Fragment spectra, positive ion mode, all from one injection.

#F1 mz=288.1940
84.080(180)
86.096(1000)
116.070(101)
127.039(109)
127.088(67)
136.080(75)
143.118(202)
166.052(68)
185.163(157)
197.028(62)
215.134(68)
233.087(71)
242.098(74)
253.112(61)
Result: Fragments with one fitting formula: 143.118 C7H15N2O+, 116.070 C5H10NO2+, 86.096 C5H12N+, 84.080 C5H10N+. Eluted at 1.3 min.

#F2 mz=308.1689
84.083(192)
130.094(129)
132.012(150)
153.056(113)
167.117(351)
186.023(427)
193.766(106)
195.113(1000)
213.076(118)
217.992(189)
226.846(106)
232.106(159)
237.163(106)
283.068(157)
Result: Unassigned. Eluted at 1.4 min.

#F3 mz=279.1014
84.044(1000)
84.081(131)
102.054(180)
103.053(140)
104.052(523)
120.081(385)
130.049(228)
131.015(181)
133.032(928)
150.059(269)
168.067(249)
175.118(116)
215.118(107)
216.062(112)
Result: Likely gamma-Glutamylmethionine, CSCCC(NC(=O)CCC(N)C(=O)O)C(=O)O (C10H18N2O5S, [M+H]+). Class: Carboxylic acids and derivatives. Eluted at 1.0 min.
Assigned peaks: 150.059 C5H12NO2S+ (*NC(CCSC)C(=O)O); 133.032 C5H9O2S+ (*C(CCSC)C(=O)O); 130.049 C5H8NO3+ (*C(=O)CCC(N)C(=O)O); 120.081 C8H10N+; 104.052 C4H10NS+; 102.054 C4H8NO2+ (*CCC(N)C(=O)O); 84.081 C5H10N+; 84.044 C4H6NO+
Candidates for C10H18N2O5S [M+H]+, with the chance of each: gamma-Glutamylmethionine, CSCCC(NC(=O)CCC(N)C(=O)O)C(=O)O (0.73); none of these (0.27)

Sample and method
Source given for the study: multiple bacteria species
Instrument: maXis
Material: bacterial culture
Strain: Bifidobacterium sp. 12_1_47BFAA
Medium: fecal culture medium with bile salts
Time: 72 h anaerobic incubation
Method: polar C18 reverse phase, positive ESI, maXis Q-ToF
Extract: methanol
Study: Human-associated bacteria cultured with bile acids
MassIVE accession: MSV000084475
